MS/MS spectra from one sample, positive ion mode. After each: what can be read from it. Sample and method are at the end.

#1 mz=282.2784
strong (>30%): 282.2790 [precursor]
medium (5-30%): 265.2506 247.2415 [C18H31+ loss of H2O + NH3] 83.0867 121.0994 128.1069 [C7H14NO+] 97.1014 [C7H13+] 95.0851 [C7H11+] 135.1171 [C10H15+] 81.0709 [C6H9+] 111.0814 [C7H11O+] 123.1179 [C9H15+] 114.0921 [C6H12NO+] 184.1720 109.1014 [C8H13+] 177.1613
weak (<5%): 156.1401 85.1003 [C6H13+] 111.1159 [C8H15+] 163.1492 142.1229 [C8H16NO+] 198.1835 125.1309 139.1080 100.0746 143.1443 139.1469 98.1061 212.2009 [C13H26NO+ loss of C5H10] 125.0977 191.1767 137.1337 167.1483 85.0647 [C5H9O+] 149.1389 165.1617
Interpretation: The ion is C18H36NO+. Estimated probability 1.00. Retention 5.9 min.

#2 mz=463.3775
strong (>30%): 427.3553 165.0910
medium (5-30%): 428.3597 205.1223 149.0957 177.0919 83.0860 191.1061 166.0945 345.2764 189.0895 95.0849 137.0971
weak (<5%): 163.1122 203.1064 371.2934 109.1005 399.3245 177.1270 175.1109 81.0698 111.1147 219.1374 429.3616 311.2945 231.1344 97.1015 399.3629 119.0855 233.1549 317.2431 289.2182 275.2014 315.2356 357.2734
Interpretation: The ion is C29H51O4+. Retention 5.9 min.

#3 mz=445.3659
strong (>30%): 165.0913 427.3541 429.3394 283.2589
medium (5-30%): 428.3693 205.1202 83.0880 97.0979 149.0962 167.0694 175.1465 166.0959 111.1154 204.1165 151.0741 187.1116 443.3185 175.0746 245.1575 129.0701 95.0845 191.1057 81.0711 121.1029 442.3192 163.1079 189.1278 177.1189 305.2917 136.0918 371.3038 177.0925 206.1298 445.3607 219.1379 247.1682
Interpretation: Low-mass fragments fit 163.1079 C6H15N2O3+, 149.0962 C10H13O+, 129.0701 C10H9+. Retention 5.9 min.

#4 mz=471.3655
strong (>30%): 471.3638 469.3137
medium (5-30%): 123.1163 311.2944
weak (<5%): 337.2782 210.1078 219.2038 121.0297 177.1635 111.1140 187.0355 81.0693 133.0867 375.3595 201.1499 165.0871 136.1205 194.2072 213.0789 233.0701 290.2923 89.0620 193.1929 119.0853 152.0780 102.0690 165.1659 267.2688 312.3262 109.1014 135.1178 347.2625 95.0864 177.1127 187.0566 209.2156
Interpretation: Ion formula probably C25H52NaO6+. This ion alone may not settle the call. Retention 5.9 min.

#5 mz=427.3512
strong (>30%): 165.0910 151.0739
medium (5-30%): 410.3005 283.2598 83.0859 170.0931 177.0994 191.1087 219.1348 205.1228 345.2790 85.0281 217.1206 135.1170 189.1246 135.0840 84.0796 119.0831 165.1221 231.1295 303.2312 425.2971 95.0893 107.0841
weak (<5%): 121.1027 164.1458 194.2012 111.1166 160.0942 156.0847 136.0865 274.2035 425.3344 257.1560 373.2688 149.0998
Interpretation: Low-mass fragments fit 135.1170 C10H15+, 85.0281 C4H5O2+, 83.0859 C6H11+. Retention 5.9 min.

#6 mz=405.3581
strong (>30%): 89.0603 195.1232 [C8H19O5+] 133.0865 405.3547 [precursor]
medium (5-30%): 283.2656 107.0719 177.1127 99.1172 [C7H15+] 151.0965 [C6H15O4+] 127.1497 85.1040 211.2416 [C15H31+] 97.0653 [C6H9O+]
weak (<5%): 91.0730 141.1639 [C10H21+] 111.1192 177.0847 113.1333 134.0916 171.1198 86.1041 171.1345 155.1834 178.1172 98.0658 373.2292 403.3885 119.0740 141.0687 311.3076 90.0615 160.1192 91.0558 149.1066 135.1043 403.0226
Interpretation: [M+H]+ of C23H48O5; a weak lead is 2-[2-[2-(2-pentadecoxyethoxy)ethoxy]ethoxy]ethanol, CCCCCCCCCCCCCCCOCCOCCOCCOCCO or something close to it. Estimated probability 0.66. Retention 6.0 min.
Structure candidates for C23H48O5 [M+H]+, most likely first: 2-[2-[2-(2-pentadecoxyethoxy)ethoxy]ethoxy]ethanol, CCCCCCCCCCCCCCCOCCOCCOCCOCCO, p=0.66 | other, p=0.34

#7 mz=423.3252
strong (>30%): 423.3248 [precursor] 123.0802 [C8H11O+] 111.0798 [C7H11O+]
medium (5-30%): 405.3132 137.0990 121.1027 191.1431 [C13H19O+] 179.1434 [C12H19O+] 165.1271 [C11H17O+] 119.0864 [C9H11+] 205.1606 157.0993 173.1322 [C13H17+] 175.1497 271.2073 203.1418 187.1479 [C14H19+] 161.1298 189.1641 [C14H21+] 199.1540
weak (<5%): 241.1938 131.0849 [C10H11+] 257.1931 89.0618 195.1221 405.3507 109.0996 159.1148 117.0704 [C9H9+] 149.1347 189.1215 91.0532 107.0892 133.0943 175.1125 227.1783
Interpretation: Likely formula C29H42O2 ([M+H]+, ion C29H43O2+). Estimated probability 0.73. Retention 6.0 min.
Structure candidates for C29H42O2 [M+H]+, most likely first: C=C(C)C1CCC2(C=O)CCC3(C)C(CCC4C5(C)CCC(=O)C(C)=C5CCC43C)C12, p=0.46 | other, p=0.54

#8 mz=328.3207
strong (>30%): 328.3203 [precursor]
medium (5-30%): 311.2949 [C20H39O2+ loss of NH3] 310.3099 [C20H40NO+ loss of H2O] 326.3808 85.1014 [C6H13+]
weak (<5%): 95.0851 [C7H11+] 109.1004 [C8H13+] 312.2979 99.1155 267.2654 81.0693 [C6H9+] 123.1147 97.1026 268.2764 207.2107 83.0845 186.2212 [C12H28N+] 93.0699 [C7H9+] 100.0863 135.1128 125.1319 112.1235 119.0844 249.2677 94.0716 312.2305 165.1642
Interpretation: [M+H]+ of C20H41NO2; probably NAE 18:0, CCCCCCCCCCCCCCCCCC(=O)NCCO or a near isomer. Class: Organonitrogen compounds. Estimated probability 0.79. Retention 6.0 min.
Structure candidates for C20H41NO2 [M+H]+, most likely first: NAE 18:0, CCCCCCCCCCCCCCCCCC(=O)NCCO, p=0.79 | other, p=0.21

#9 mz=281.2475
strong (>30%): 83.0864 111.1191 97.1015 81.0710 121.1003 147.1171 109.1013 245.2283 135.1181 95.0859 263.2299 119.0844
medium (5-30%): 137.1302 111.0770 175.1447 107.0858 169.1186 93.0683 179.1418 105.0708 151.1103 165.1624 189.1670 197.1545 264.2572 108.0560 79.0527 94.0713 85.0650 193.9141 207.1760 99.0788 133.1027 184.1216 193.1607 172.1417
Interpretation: The ion is C18H33O2+. A better scan would help confirm this. Retention 6.0 min.

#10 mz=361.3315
strong (>30%): 89.0596 151.0961 [C6H15O4+]
medium (5-30%): 133.0863 85.1020 [C6H13+] 155.1829 141.1639 [C10H21+] 127.1468
weak (<5%): 359.3521 123.1212 95.0861 144.8481 286.2817 239.2271 125.1351 90.0630 275.2572 155.1335 230.1276 83.0893 97.1043 175.1481 91.0723 134.0919 285.2758 169.1981 86.1043 134.9706 343.1991 107.0884 346.2270
Interpretation: [M+H]+ of C21H44O4; a weak lead is 2-[2-(2-pentadecoxyethoxy)ethoxy]ethanol, CCCCCCCCCCCCCCCOCCOCCOCCO or something close to it. Class: Organooxygen compounds. Estimated probability 0.52. Retention 6.1 min.
Structure candidates for C21H44O4 [M+H]+, most likely first: 2-[2-(2-pentadecoxyethoxy)ethoxy]ethanol, CCCCCCCCCCCCCCCOCCOCCOCCO, p=0.42 | other, p=0.58

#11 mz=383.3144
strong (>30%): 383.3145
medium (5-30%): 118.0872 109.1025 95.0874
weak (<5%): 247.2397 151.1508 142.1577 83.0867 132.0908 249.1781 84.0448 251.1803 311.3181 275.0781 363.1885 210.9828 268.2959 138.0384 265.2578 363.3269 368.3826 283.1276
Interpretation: The ion is C23H43O4+. A better scan would help confirm this. Retention 6.1 min.

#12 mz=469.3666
strong (>30%): 423.3626 [C30H47O+ loss of CH2O2] 95.0859 [C7H11+]
medium (5-30%): 424.3631 203.1797 [C15H23+] 201.1630 [C15H21+] 133.0996 159.1179 [C12H15+] 177.1652 121.1005 [C9H13+] 135.1160 [C10H15+] 81.0691 [C6H9+] 215.1778 109.1015 [C8H13+] 229.2001 275.2022 189.1636 [C14H21+] 217.1956 [C16H25+] 163.1478 [C12H19+] 195.1742 [C13H23O+] 173.1326 [C13H17+] 123.1174 [C9H15+] 111.0817 119.0836 93.0705 [C7H9+] 207.1732 105.0701 [C8H9+] 188.0744 405.3491 469.3647 [precursor] 137.1349 193.1607 257.2312 258.2317 269.2276 [C20H29+] 315.2289 243.2129
Interpretation: Likely formula C31H48O3 ([M+H]+, ion C31H49O3+). Estimated probability 0.78. Retention 6.2 min.

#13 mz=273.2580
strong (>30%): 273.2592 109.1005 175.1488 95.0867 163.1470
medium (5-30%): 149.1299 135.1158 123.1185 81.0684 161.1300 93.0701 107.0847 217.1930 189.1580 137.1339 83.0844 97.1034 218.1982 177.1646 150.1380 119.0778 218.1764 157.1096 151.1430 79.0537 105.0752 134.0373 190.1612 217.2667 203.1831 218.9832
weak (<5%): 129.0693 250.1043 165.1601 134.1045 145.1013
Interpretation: The ion is C20H33+. Retention 6.2 min.

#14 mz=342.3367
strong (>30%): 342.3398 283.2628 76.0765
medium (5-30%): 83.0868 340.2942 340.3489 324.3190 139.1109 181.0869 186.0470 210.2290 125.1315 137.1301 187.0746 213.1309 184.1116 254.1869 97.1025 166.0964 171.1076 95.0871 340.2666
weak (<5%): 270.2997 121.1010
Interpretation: Losses from the precursor: C3H9N to 283.2628. Low-mass fragments fit 76.0765 C3H10NO+. Ranked ion formulas (unconfirmed): C21H44NO2+, score 0.31. Retention 6.2 min.

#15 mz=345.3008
strong (>30%): 283.2633 [C18H35O2+ loss of C2H6O2]
medium (5-30%): 284.2681 109.1028 239.2375 [C16H31O+] 95.0871
weak (<5%): 83.0861 [C6H11+] 85.1010 [C6H13+] 97.1003 185.9364 343.3416 81.0701 273.2509 129.0866 111.1126 165.1770 302.1260 157.0774 221.2304 141.1678 76.0767
Interpretation: [M+H]+ of C20H40O4; a weak lead is 2-(2-hydroxyethoxy)ethyl hexadecanoate, CCCCCCCCCCCCCCCC(=O)OCCOCCO or something close to it. Class: Fatty Acyls. A better scan would help confirm this. Estimated probability 0.61. Retention 6.2 min.
Structure candidates for C20H40O4 [M+H]+, most likely first: 2-(2-hydroxyethoxy)ethyl hexadecanoate, CCCCCCCCCCCCCCCC(=O)OCCOCCO, p=0.61 | other, p=0.39

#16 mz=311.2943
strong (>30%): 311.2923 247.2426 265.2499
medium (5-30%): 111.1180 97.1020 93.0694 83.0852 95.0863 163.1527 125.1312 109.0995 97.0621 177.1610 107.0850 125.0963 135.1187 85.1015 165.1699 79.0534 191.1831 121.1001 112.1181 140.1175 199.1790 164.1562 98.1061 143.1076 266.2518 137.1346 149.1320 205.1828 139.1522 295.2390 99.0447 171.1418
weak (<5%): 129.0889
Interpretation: Low-mass fragments fit 125.0963 C8H13O+, 107.0850 C8H11+, 99.0447 C5H7O2+, 97.1020 C7H13+, 95.0863 C7H11+, 93.0694 C7H9+, 85.1015 C6H13+, 83.0852 C6H11+. Retention 6.3 min.

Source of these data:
Sample origin: Homo sapiens
Mass spectrometer: maXis
Study design: Fecal samples from American Gut Project participants, a subset chosen for high or low plant consumption.
Preparation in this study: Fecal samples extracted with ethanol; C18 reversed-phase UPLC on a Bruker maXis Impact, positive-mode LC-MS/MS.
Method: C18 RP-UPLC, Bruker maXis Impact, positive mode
Material: feces
Extract: ethanol
Project: AGP high/low plant consumption subset
